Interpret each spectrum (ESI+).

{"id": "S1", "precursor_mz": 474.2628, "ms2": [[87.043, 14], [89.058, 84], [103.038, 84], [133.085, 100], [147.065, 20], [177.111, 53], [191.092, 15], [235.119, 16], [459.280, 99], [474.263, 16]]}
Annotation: By mass alone: 103.038 C4H7O3+, 87.043 C4H7O2+. No confident formula. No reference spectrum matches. Eluted at 164 s.

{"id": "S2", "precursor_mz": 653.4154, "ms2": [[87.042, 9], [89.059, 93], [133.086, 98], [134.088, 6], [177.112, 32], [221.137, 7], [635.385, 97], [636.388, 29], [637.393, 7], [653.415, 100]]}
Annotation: By mass alone: 89.059 C4H9O2+. No confident formula. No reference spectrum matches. Eluted at 181 s.

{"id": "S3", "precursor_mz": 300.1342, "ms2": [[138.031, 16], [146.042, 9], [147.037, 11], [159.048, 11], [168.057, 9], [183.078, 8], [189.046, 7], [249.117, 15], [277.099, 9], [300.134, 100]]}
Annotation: Tentative composition C16H18N3O3+. A better scan would help confirm this. Eluted at 174 s.

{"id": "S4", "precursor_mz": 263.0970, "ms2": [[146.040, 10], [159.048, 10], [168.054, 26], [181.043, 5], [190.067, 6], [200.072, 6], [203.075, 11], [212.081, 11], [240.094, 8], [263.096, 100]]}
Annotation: Losses from the precursor: C2H4O2 to 203.075. No confident formula. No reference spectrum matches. Eluted at 167 s.

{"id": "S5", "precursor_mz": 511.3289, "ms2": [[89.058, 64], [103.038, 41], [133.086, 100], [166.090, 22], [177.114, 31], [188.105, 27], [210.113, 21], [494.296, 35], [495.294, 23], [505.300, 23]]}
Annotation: Tentative composition C28H47O8+. A better scan would help confirm this. Eluted at 207 s.

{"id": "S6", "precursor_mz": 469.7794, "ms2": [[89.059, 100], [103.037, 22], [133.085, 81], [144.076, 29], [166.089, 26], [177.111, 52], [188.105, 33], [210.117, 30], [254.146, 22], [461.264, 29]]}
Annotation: By mass alone: 89.059 C4H9O2+. No confident formula. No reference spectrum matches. Eluted at 202 s.

{"id": "S7", "precursor_mz": 384.2370, "ms2": [[80.052, 13], [89.058, 100, "C4H9O2+"], [102.067, 18], [124.080, 15], [133.085, 93, "C6H13O3+"], [146.094, 12], [155.099, 26], [177.112, 45, "C8H17O4+"], [199.125, 13], [221.138, 15, "C10H21O5+"]]}
Annotation: Tentative composition C20H34NO6+. A better scan would help confirm this. Eluted at 191 s.

{"id": "S8", "precursor_mz": 527.3060, "ms2": [[89.058, 100, "C4H9O2+"], [133.085, 85, "C6H13O3+"], [144.076, 23], [166.090, 32], [177.111, 65, "C8H17O4+"], [188.103, 31], [199.125, 26], [210.115, 20], [221.139, 26, "C10H21O5+"], [232.132, 16]]}
Annotation: Tentative composition C24H47O12+. A better scan would help confirm this. Eluted at 207 s.

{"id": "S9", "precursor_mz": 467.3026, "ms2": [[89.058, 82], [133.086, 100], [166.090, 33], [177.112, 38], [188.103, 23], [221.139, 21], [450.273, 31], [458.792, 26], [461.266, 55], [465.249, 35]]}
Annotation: Tentative composition C26H43O7+. A better scan would help confirm this. Some main peaks are unassigned, so the spectrum may be mixed. Eluted at 201 s.

{"id": "S10", "precursor_mz": 395.2274, "ms2": [[89.059, 100, "C4H9O2+"], [102.067, 8], [133.085, 79, "C6H13O3+"], [144.077, 38], [155.099, 12], [166.090, 39], [177.113, 40], [188.104, 28], [210.117, 13], [221.139, 16]]}
Annotation: Tentative composition C18H35O9+. This ion alone may not settle the call. Eluted at 191 s.

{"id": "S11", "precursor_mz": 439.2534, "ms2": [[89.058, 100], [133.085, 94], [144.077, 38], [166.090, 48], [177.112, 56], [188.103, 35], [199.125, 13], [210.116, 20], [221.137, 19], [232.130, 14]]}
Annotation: By mass alone: 89.058 C4H9O2+. No confident formula. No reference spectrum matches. Eluted at 198 s.

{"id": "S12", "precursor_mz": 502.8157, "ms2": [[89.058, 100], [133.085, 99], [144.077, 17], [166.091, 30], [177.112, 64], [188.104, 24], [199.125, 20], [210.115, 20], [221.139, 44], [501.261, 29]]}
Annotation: No confident formula. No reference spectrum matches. Eluted at 206 s.

{"id": "S13", "precursor_mz": 384.2369, "ms2": [[80.053, 13], [89.058, 83], [102.066, 17], [124.080, 16], [133.085, 100, "C6H13O3+"], [146.094, 11], [155.099, 31], [177.112, 50, "C8H17O4+"], [199.125, 13], [221.139, 19, "C10H21O5+"]]}
Annotation: Tentative composition C20H34NO6+. A better scan would help confirm this. Eluted at 193 s.

{"id": "S14", "precursor_mz": 784.4907, "ms2": [[87.042, 5], [89.058, 25], [131.067, 3], [133.086, 28, "C6H13O3+ (piece *CCOCCOCCO)"], [175.095, 1], [177.111, 7, "C8H17O4+ (piece *CCOCCOCCOCCO)"], [309.197, 2], [767.461, 11, "C34H71O18+ (loss of NH3)"], [768.459, 4, "C33H70NO18+ (loss of CH4)"], [784.489, 100, "C34H74NO18+ precursor"]]}
Annotation: Likely HO-PEG17-OH, OCCOCCOCCOCCOCCOCCOCCOCCOCCOCCOCCOCCOCCOCCOCCOCCOCCO (C34H70O18, [M+NH4]+). A better scan would help confirm this. Eluted at 192 s.
Structure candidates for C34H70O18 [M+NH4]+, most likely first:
  0.78 HO-PEG17-OH, OCCOCCOCCOCCOCCOCCOCCOCCOCCOCCOCCOCCOCCOCCOCCOCCOCCO
  0.22 none of these

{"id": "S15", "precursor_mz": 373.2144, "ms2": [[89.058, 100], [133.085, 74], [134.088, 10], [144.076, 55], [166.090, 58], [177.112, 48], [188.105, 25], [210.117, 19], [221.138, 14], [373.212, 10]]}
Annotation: Likely magnesium adduct ion: MgC11H33N4O8+. Eluted at 188 s.

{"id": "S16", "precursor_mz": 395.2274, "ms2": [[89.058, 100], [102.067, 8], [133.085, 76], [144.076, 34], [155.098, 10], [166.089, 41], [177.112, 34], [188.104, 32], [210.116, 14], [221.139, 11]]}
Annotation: Tentative composition C18H35O9+. This ion alone may not settle the call. Some main peaks are unassigned, so the spectrum may be mixed. Eluted at 192 s.

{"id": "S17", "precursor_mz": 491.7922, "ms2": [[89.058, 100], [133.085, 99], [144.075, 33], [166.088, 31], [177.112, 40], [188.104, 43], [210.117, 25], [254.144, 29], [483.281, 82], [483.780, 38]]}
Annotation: By mass alone: 144.075 C5H10N3O2+. No confident formula. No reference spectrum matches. Eluted at 203 s.

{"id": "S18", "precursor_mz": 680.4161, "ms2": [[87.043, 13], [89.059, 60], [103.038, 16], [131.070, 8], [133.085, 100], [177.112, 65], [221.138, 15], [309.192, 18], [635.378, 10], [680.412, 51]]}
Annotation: By mass alone: 103.038 C4H7O3+, 89.059 C4H9O2+, 87.043 C4H7O2+. Tentative formulas, best first: C40H58NO8+ 0.12. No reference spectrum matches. Eluted at 186 s.

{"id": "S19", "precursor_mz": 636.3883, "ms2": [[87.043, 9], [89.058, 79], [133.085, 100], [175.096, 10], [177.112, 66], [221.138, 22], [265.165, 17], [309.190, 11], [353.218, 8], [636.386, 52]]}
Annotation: By mass alone: 89.058 C4H9O2+, 87.043 C4H7O2+. No confident formula. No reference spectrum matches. Eluted at 182 s.

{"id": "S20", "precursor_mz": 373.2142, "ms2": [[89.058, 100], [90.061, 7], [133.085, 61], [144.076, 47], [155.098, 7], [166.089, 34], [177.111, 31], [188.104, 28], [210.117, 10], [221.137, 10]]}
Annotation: Likely magnesium adduct ion: MgC11H33N4O8+. Eluted at 189 s.

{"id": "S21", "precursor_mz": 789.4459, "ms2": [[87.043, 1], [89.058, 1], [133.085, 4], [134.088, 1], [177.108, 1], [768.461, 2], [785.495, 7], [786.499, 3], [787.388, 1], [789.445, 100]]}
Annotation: Tentative composition C34H70NaO18+. This ion alone may not settle the call. Eluted at 193 s.

{"id": "S22", "precursor_mz": 325.1759, "ms2": [[113.060, 4, "C6H9O2+"], [124.076, 7, "C7H10NO+"], [126.091, 16, "C7H12NO+"], [136.075, 23, "C8H10NO+"], [164.071, 80, "C9H10NO2+"], [165.074, 9], [182.080, 100, "C9H12NO3+"], [183.084, 13], [289.151, 6], [307.176, 4]]}
Annotation: Composition C16H25N2O5+; not identified further. A better scan would help confirm this. Eluted at 166 s.

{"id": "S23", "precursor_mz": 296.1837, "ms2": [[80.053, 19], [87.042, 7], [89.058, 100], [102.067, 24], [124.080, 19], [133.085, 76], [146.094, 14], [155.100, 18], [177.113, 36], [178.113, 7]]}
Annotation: Tentative composition C16H26NO4+. A better scan would help confirm this. Eluted at 178 s.

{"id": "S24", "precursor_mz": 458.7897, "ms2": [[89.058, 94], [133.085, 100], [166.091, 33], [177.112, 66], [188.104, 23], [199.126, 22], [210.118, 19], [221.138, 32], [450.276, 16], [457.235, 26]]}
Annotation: No confident formula. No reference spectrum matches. Eluted at 201 s.

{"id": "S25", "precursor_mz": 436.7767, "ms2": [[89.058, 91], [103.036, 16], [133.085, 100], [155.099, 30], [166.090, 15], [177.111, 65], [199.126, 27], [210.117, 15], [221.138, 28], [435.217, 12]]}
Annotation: No confident formula. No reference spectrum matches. Eluted at 199 s.

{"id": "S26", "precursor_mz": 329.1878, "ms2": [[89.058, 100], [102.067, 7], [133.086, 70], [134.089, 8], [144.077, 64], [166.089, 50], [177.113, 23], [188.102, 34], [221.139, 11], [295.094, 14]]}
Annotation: Tentative composition C19H25N2O3+. A better scan would help confirm this. Some main peaks are unassigned, so the spectrum may be mixed. Eluted at 182 s.

{"id": "S27", "precursor_mz": 285.0208, "ms2": [[80.047, 2], [92.048, 17], [108.044, 27, "C6H6NO+"], [130.016, 2], [156.011, 100, "C6H6NO2S+"], [157.013, 7], [206.086, 2], [265.113, 2], [272.046, 2], [285.022, 44, "C10H10ClN4O2S+ precursor"]]}
Annotation: [M+H]+ of C10H9ClN4O2S; probably Sulfachloropyridazine, Nc1ccc(S(=O)(=O)Nc2ccc(Cl)nn2)cc1 or a near isomer. Likely class: Benzene and substituted derivatives. A better scan would help confirm this. Eluted at 166 s.
Structure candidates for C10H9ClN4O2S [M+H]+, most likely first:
  0.30 Sulfaclozine, Nc1ccc(S(=O)(=O)Nc2cncc(Cl)n2)cc1
  0.23 Sulfachloropyridazine, Nc1ccc(S(=O)(=O)Nc2ccc(Cl)nn2)cc1
  0.03 sulfachlorpyrazine, Nc1ccc(S(=O)(=O)Nc2cnc(Cl)cn2)cc1
  0.44 none of these

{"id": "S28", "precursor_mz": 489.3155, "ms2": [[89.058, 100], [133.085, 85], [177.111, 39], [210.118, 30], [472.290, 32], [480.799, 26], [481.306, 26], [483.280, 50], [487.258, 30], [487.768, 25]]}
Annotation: Losses from the precursor: NH3 to 472.290. No confident formula. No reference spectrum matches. Eluted at 203 s.

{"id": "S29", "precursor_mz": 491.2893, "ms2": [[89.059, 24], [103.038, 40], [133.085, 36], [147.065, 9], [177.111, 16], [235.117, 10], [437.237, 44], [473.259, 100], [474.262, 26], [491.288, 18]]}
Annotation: Tentative composition C28H44O5P+. The call may need more than this one scan. Eluted at 164 s.

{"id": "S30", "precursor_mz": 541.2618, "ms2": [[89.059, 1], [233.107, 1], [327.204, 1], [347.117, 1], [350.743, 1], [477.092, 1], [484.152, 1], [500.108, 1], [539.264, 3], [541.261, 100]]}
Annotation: Composition C22H46KO12+; not identified further. This ion alone may not settle the call. Eluted at 167 s.

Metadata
Species: Homo sapiens
Instrument: maXis
Study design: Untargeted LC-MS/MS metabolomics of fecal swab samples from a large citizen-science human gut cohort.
Material: feces
Extract: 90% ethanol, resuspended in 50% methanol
Clinical group: unhealthy (not otherwise specified)
Dataset: AmericanGut3K dataset
